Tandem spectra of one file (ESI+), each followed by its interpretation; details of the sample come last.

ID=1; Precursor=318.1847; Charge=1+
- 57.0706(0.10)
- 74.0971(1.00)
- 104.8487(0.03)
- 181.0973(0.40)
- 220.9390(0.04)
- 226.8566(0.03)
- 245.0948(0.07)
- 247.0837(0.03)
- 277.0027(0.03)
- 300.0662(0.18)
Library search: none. Formula candidates: C14H28N3O3S+ (score 0.31, explains 46%). Low-mass fragments fit 74.0971 C4H12N+. It comes off at 34 s.

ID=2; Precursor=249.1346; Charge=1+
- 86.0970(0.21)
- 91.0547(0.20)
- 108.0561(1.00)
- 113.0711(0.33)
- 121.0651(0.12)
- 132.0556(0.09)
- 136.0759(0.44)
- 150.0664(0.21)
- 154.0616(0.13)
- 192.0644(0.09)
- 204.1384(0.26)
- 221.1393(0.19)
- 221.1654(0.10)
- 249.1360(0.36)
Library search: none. Formula candidates: C12H17N4O2+ (score 0.85, explains 81%). Under C12H17N4O2+: fragment formulas: 154.0616 C6H8N3O2+, 150.0664 C7H8N3O+, 136.0759 C8H10NO+, 132.0556 C7H6N3+, 121.0651 C8H9O+, 113.0711 C5H9N2O+, 108.0561 C5H6N3+, 91.0547 C7H7+, 86.0970 C5H12N+. Neutral losses: CO to 221.1393. It comes off at 87 s.

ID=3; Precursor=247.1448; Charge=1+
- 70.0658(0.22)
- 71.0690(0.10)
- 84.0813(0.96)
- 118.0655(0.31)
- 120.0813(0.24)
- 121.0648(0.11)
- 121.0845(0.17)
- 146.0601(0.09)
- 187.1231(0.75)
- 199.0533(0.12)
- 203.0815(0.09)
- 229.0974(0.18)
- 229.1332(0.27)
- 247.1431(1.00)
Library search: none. Formula candidates: C14H19N2O2+ (score 0.79, explains 68%). Under C14H19N2O2+: peaks explained: 229.1332 C14H17N2O+, 203.0815 C11H11N2O2+, 187.1231 C12H15N2+, 146.0601 C9H8NO+, 121.0648 C8H9O+, 120.0813 C8H10N+, 118.0655 C8H8N+, 84.0813 C5H10N+, 70.0658 C4H8N+. Neutral losses: C2H4O2 to 187.1231. It comes off at 88 s.

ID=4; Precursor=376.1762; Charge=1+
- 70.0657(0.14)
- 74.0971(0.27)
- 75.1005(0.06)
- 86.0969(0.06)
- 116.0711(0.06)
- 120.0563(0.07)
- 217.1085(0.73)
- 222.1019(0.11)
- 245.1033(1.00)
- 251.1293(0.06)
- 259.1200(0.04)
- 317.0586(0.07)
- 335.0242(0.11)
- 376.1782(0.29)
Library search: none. Formula: undetermined. Low-mass fragments fit 120.0563 C6H6N3+, 116.0711 C5H10NO2+, 86.0969 C5H12N+, 74.0971 C4H12N+, 70.0657 C4H8N+. It comes off at 107 s.

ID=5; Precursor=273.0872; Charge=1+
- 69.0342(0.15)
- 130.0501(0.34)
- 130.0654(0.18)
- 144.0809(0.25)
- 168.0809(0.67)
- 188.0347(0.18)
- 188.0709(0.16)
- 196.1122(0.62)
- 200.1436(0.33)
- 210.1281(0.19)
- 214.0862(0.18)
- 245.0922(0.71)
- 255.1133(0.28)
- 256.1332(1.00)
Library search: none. Formula: undetermined. Neutral losses: CO to 245.0922. Low-mass fragments fit 144.0809 C10H10N+, 130.0654 C9H8N+. Commonly read as 130.0654 (indole methylene), though other structures fit. It comes off at 130 s.

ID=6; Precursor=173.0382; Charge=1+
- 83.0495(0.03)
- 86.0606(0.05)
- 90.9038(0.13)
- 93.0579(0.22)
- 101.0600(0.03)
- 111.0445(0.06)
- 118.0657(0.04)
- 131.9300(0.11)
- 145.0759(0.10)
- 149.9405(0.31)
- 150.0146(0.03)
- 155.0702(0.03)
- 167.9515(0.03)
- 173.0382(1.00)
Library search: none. Formula: undetermined. Low-mass fragments fit 111.0445 C6H7O2+, 86.0606 C4H8NO+, 83.0495 C5H7O+. It comes off at 131 s.

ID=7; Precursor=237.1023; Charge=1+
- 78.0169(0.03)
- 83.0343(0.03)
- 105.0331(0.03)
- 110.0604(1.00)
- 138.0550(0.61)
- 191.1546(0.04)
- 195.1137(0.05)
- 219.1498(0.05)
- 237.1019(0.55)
Best ion formula, uncertain: C15H13N2O+. This ion alone may not settle the call. (p = 0.73). It comes off at 168 s.
Peak formulas, by exact mass: 110.0604 C6H8NO+; 237.1019 C15H13N2O+ precursor

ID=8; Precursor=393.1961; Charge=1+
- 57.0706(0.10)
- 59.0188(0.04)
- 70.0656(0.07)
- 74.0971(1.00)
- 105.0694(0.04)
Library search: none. Formula candidates: C27H25N2O+ (score 0.52, explains 64%). The first would be C27H24N2O as [M+H]+. Under C27H25N2O+: fragments: 74.0971 C4H12N+, 70.0656 C4H8N+, 57.0706 C4H9+. It comes off at 189 s.

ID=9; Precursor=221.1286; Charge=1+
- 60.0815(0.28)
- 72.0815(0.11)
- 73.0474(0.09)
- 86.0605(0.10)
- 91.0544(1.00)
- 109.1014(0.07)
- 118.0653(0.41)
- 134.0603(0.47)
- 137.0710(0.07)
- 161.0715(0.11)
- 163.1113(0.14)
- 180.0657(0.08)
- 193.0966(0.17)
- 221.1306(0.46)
Likely formula C12H16N2O2 ([M+H]+, ion C12H17N2O2+). (p = 0.79). It comes off at 200 s.
Peak formulas, by exact mass: 60.0815 C3H10N+; 72.0815 C4H10N+; 86.0605 C4H8NO+; 91.0544 C7H7+; 109.1014 C8H13+; 118.0653 C8H8N+; 134.0603 C8H8NO+ (loss of C4H9NO); 137.0710 C7H9N2O+ (loss of C5H8O); 161.0715 C9H9N2O+ (loss of C3H8O); 163.1113 C11H15O+ (loss of CH2N2O); 221.1306 C12H17N2O2+ precursor

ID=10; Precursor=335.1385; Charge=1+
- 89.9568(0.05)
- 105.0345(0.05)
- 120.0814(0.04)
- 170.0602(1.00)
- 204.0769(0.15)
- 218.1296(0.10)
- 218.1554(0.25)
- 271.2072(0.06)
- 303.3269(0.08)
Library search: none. Formula: undetermined. It comes off at 249 s.

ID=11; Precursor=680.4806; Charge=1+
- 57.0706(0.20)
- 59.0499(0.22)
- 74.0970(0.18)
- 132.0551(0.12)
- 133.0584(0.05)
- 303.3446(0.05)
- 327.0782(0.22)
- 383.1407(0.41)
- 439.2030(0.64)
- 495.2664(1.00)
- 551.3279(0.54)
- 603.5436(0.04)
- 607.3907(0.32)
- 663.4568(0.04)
[M+NH4]+ of C42H63O4P, probably Tris(2,4-di-tert-butylphenyl)phosphate, CC(C)(C)c1ccc(OP(=O)(Oc2ccc(C(C)(C)C)cc2C(C)(C)C)Oc2ccc(C(C)(C)C)cc2C(C)(C)C)c(C(C)(C)C)c1. Likely class: Organic phosphoric acids and derivatives. (p = 0.82). It comes off at 328 s.
Structure candidates for C42H63O4P [M+NH4]+, most likely first: Tris(2,4-di-tert-butylphenyl)phosphate, CC(C)(C)c1ccc(OP(=O)(Oc2ccc(C(C)(C)C)cc2C(C)(C)C)Oc2ccc(C(C)(C)C)cc2C(C)(C)C)c(C(C)(C)C)c1 0.82; other 0.18
Peak formulas, by exact mass: 57.0706 C4H9+ from *C(C)(C)C; 59.0499 C3H7O+; 327.0782 C18H16O4P+; 383.1407 C22H24O4P+; 495.2664 C30H40O4P+; 663.4568 C42H64O4P+ (loss of NH3)

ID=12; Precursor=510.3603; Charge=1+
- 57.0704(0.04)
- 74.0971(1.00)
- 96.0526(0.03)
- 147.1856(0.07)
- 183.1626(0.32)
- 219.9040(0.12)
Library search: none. Formula candidates: C29H52NO4S+ (score 0.25, explains 69%). Low-mass fragments fit 74.0971 C4H12N+. It comes off at 353 s.

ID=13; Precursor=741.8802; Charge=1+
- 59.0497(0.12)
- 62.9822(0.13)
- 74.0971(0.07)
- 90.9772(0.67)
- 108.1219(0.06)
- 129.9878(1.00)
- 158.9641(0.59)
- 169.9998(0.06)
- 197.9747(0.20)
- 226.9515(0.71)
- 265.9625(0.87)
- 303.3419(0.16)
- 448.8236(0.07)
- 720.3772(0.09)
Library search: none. Formula: undetermined. Low-mass fragments fit 74.0971 C4H12N+, 59.0497 C3H7O+. It comes off at 413 s.

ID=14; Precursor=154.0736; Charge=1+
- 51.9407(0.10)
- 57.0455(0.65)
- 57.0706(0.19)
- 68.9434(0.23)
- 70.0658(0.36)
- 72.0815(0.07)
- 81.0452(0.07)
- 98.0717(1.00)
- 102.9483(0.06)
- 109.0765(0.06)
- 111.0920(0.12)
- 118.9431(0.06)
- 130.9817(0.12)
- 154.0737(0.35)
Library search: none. Formula: undetermined. Low-mass fragments fit 109.0765 C6H9N2+, 98.0717 C4H8N3+, 81.0452 C4H5N2+. It comes off at 517 s.

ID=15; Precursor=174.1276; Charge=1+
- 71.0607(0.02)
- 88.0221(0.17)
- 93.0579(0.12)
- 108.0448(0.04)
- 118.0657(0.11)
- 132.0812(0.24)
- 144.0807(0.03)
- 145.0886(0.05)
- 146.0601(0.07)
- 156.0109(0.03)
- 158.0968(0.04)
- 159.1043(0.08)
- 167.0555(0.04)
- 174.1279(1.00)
[M+H]+ of C12H15N; a weak lead is 2,2,4-Trimethyl-1,2-dihydroquinoline, CC1=CC(C)(C)Nc2ccccc21 or something close to it. (p = 0.68). It comes off at 540 s.
Structure candidates for C12H15N [M+H]+, most likely first: 2,2,4-Trimethyl-1,2-dihydroquinoline, CC1=CC(C)(C)Nc2ccccc21 0.40; other 0.60
Peak formulas, by exact mass: 93.0579 C6H7N+•; 118.0657 C8H8N+ (loss of C4H8); 132.0812 C9H10N+ (loss of C3H6); 144.0807 C10H10N+ (loss of C2H6); 145.0886 C10H11N+•; 158.0968 C11H12N+ (loss of CH4); 159.1043 C11H13N+•; 174.1279 C12H16N+ precursor

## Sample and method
Organism: Bacillus subtilis
Treatment: asulam
Study: ChemProp2-Xenobiotic Metabolism
